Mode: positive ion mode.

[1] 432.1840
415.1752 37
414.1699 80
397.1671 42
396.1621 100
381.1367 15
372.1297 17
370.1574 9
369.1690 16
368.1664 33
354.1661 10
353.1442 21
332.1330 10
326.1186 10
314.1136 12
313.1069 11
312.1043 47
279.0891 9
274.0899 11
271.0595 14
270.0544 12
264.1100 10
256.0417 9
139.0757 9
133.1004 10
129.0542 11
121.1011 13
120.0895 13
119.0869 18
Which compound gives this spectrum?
Neutral losses: H2O to 414.1699, 2 H2O to 396.1621, CH2O2 + H2O to 368.1664. Small ions: 139.0757 C8H11O2+, 133.1004 C10H13+, 121.1011 C9H13+. No confident formula. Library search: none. It comes off at 5.9 min.

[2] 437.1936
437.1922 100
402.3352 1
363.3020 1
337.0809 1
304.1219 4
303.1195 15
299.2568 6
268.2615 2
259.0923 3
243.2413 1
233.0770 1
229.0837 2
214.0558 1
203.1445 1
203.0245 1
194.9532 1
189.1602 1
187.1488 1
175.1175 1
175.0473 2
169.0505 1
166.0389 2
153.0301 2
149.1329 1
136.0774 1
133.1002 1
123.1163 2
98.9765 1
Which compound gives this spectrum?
Tentative composition C24H30NaO6+. A better scan would help confirm this. Confidence 0.83. It comes off at 5.6 min.
Ranked candidates for C24H30O6 [M+Na]+: 0.19 Eplerenone, COC(=O)C1CC2=CC(=O)CCC2(C)C23OC2CC2(C)C(CCC24CCC(=O)O4)C13 | 0.08 Dimethyldibenzylidene sorbitol, Cc1ccc(C2OC3COC(c4ccc(C)c(C)c4)OC3C(C(O)CO)O2)cc1C | 0.04 CCc1ccc(C2OC3COC(c4ccc(CC)cc4)OC3C(C(O)CO)O2)cc1 | 0.03 Cc1cc(C)cc(C2OC3COC(c4cc(C)cc(C)c4)OC3C(C(O)CO)O2)c1 | 0.66 not listed
Peak assignments: 123.1163: C9H15+ | 133.1002: C10H13+ | 149.1329: C11H17+ | 153.0301: C9H6NaO+ | 166.0389: C10H7NaO+• | 233.0770: C11H14NaO4+ | 259.0923: C13H16NaO4+ | 437.1922: C24H30NaO6+ (precursor)

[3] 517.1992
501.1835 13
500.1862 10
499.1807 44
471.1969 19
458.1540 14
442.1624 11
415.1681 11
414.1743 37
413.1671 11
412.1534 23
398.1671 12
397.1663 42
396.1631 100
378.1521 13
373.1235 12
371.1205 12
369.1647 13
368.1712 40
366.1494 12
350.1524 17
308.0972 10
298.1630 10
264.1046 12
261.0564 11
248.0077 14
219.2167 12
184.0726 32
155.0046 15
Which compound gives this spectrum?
Tentative formulas, best first: C29H29N2O7+ (score 0.10, explains 88%). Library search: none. It comes off at 5.9 min.

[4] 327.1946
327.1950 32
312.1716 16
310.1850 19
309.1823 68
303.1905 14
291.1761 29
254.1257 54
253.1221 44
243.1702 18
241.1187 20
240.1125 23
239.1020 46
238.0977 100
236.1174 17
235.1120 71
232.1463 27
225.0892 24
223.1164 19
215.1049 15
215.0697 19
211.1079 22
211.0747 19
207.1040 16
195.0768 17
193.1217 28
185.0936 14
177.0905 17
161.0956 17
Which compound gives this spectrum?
C21H27O3+; most likely C21H26O3 as [M+H]+. No structure assigned. Confidence 0.72. It comes off at 5.8 min.
Ranked candidates for C21H26O3 [M+H]+: 0.21 11-Hydroxycannabinol, CCCCCc1cc(O)c2c(c1)OC(C)(C)c1ccc(CO)cc1-2 | 0.11 3-(1-hydroxypentyl)-6,6,9-trimethylbenzo[c]chromen-1-ol, CCCCC(O)c1cc(O)c2c(c1)OC(C)(C)c1ccc(C)cc1-2 | 0.09 8-hydroxycannabinol, CCCCCc1cc(O)c2c(c1)OC(C)(C)c1cc(O)c(C)cc1-2 | 0.03 CCCCCc1cc(O)c2c(c1)OC(C)(C)c1cccc(CO)c1-2 | 0.56 not listed
Peak assignments: 161.0956: C11H13O+ | 177.0905: C11H13O2+ | 185.0936: C13H13O+ | 193.1217: C12H17O2+ | 211.0747: C14H11O2+ | 215.0697: C13H11O3+ | 215.1049: C14H15O2+ | 225.0892: C15H13O2+ | 232.1463: C15H20O2+• | 238.0977: C16H14O2+• | 240.1125: C16H16O2+• | 253.1221: C17H17O2+ (C4H10O lost) | 309.1823: C21H25O2+ (H2O lost) | 312.1716: C20H24O3+• | 327.1950: C21H27O3+ (precursor)

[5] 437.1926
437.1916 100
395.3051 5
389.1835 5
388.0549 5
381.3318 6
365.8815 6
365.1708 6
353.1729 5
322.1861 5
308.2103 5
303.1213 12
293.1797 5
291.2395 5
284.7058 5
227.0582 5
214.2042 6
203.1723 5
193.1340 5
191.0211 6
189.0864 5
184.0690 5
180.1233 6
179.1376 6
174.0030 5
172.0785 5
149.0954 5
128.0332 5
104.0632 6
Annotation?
The ion is C24H30NaO6+. Another ion of the same compound would help confirm this. It comes off at 6.1 min.

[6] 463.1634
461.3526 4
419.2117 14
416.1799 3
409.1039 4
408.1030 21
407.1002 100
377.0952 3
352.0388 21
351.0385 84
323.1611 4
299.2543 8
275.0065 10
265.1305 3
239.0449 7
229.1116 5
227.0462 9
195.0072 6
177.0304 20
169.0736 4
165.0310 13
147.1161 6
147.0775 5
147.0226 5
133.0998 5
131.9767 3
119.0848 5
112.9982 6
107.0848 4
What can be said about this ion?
Neutral losses: C4H8 to 407.1002. Small ions: 147.1161 C11H15+. No confident formula. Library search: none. It comes off at 5.7 min.

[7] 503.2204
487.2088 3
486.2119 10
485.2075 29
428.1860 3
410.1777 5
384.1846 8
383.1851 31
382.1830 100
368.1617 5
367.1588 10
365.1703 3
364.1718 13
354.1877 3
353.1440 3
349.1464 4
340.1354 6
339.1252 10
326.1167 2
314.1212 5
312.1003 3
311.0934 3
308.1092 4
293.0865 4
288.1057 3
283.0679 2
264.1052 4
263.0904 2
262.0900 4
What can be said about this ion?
Neutral losses: H2O to 485.2075. Tentative formulas, best first: C26H35N2O6S+ (score 0.35, explains 100%). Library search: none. It comes off at 6.1 min.

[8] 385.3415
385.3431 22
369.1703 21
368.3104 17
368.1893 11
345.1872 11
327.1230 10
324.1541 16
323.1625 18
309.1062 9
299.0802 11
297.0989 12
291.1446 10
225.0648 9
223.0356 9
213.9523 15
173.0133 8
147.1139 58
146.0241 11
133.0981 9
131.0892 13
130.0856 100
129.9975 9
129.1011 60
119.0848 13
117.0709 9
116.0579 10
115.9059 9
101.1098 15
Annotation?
[M+H]+ of C22H44N2O3; a weak lead is Lys-C16:0, CCCCCCCCCCCCCCCC(=O)NC(CCCCN)C(=O)O or something close to it. It comes off at 5.7 min.

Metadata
Species: Homo sapiens
MS platform: maXis
Preparation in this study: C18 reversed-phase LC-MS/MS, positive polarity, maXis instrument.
Clinical group: inflammatory bowel disease
Method: C18 LC-MS/MS, positive mode, maXis
Material: stool
Title: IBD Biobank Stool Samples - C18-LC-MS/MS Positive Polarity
